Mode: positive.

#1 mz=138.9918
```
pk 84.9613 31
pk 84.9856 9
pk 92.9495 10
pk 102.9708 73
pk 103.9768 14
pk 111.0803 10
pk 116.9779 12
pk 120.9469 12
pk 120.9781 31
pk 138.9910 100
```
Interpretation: Reads as calcium adduct ion (CaCH7O5+). RT = 47 s

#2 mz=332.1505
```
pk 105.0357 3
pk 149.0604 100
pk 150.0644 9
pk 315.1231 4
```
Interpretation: [M+NH4]+ of C18H18O5; best candidate, uncertain: Diethylene glycol dibenzoate, O=C(OCCOCCOC(=O)c1ccccc1)c1ccccc1. RT = 50 s.
Peaks:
  149.0604 = C9H9O2+
Chance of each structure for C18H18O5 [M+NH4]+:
  Diethylene glycol dibenzoate, O=C(OCCOCCOC(=O)c1ccccc1)c1ccccc1 0.65
  something else 0.35

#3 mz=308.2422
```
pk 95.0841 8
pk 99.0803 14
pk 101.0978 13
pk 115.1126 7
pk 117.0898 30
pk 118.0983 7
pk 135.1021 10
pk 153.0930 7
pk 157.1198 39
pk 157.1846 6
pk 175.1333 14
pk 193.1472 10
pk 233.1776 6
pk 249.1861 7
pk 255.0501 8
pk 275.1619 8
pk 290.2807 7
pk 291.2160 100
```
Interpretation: C15H34NO5+; most likely C15H30O5 as [M+NH4]+. No structure assigned. RT = 52 s.
Peaks:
  99.0803 = C6H11O+
  115.1126 = C7H15O+
  117.0898 = C6H13O2+
  135.1021 = C6H15O3+
  175.1333 = C9H19O3+
  291.2160 = C15H31O5+ loss of NH3
Chance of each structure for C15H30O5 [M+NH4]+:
  C=CCOCC(C)OCC(C)OCC(C)OCC(C)O 0.14
  something else 0.86

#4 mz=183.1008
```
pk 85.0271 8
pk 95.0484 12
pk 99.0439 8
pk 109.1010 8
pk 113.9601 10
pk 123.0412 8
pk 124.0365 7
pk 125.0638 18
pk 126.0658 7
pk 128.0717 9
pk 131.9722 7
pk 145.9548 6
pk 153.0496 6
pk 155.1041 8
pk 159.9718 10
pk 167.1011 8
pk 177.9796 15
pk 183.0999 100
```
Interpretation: Ion formula probably C10H15O3+. May be an in-source fragment. RT = 54 s

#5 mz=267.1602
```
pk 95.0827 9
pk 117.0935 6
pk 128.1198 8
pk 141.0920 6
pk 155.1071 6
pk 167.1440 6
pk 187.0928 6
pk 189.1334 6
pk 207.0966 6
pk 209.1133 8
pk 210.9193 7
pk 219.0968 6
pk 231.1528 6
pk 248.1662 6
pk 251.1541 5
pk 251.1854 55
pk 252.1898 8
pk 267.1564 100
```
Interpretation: Small ions: 167.1440 C11H19O+, 155.1071 C9H15O2+, 141.0920 C8H13O2+. RT = 63 s

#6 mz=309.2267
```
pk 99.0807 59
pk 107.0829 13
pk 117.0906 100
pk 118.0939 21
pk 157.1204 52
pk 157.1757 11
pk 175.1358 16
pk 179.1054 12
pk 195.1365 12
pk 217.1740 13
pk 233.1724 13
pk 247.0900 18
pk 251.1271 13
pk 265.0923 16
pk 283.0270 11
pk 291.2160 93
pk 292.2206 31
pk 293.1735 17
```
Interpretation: Ion formula probably C15H33O6+. RT = 65 s.
Peaks:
  99.0807 = C6H11O+
  117.0906 = C6H13O2+
  195.1365 = C12H19O2+
  291.2160 = C15H31O5+ loss of H2O
Chance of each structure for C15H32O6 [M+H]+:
  PPG (5), CC(O)COC(C)COC(C)COC(C)COC(C)CO 0.31
  1-[2,2-bis(1-hydroxypropoxymethyl)butoxy]propan-1-ol, CCC(O)OCC(CC)(COC(O)CC)COC(O)CC 0.09
  CC(O)COCC(C)OC(C)COCC(C)OC(C)CO 0.04
  something else 0.56

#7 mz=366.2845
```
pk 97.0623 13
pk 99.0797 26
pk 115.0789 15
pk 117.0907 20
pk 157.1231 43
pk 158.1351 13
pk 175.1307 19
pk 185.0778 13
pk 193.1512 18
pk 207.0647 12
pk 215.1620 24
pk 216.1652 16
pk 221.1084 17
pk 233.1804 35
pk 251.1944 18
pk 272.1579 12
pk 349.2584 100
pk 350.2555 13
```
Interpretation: Precursor loses NH3 to 349.2584. Small ions: 157.1231 C9H17O2+. RT = 67 s

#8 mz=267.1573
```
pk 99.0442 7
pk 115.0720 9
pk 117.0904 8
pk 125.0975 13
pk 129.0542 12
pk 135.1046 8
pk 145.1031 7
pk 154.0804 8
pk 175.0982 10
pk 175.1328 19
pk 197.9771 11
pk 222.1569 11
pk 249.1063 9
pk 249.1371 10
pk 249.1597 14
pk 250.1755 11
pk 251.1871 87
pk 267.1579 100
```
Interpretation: Ion formula probably C15H23O4+. This scan alone may not settle the call. RT = 69 s

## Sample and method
Instrument: maXis
Run type: blank
Dataset: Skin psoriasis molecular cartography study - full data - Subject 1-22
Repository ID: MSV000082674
